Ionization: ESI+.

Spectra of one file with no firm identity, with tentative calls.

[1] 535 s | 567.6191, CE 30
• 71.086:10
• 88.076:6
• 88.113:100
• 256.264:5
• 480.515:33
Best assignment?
Ranked ion formulas (unconfirmed): C37H79N2O+ (63% of fragment height). Top candidate: [M+H]+ of C37H78N2O. Under C37H79N2O+: peaks explained: 480.515 C32H66NO+, 256.264 C16H34NO+, 88.113 C5H14N+, 88.076 C4H10NO+, 71.086 C5H11+.

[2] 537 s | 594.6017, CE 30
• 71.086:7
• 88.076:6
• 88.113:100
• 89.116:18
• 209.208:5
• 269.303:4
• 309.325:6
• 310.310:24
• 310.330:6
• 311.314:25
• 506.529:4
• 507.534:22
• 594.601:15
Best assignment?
Low-mass fragments fit 88.113 C5H14N+, 88.076 C4H10NO+, 71.086 C5H11+.

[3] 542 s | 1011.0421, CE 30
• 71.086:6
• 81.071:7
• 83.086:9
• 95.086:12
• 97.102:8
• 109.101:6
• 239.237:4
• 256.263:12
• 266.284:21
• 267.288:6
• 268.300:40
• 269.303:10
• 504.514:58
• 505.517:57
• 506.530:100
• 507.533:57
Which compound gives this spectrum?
Low-mass fragments fit 109.101 C8H13+, 97.102 C7H13+, 95.086 C7H11+, 83.086 C6H11+, 81.071 C6H9+, 71.086 C5H11+.
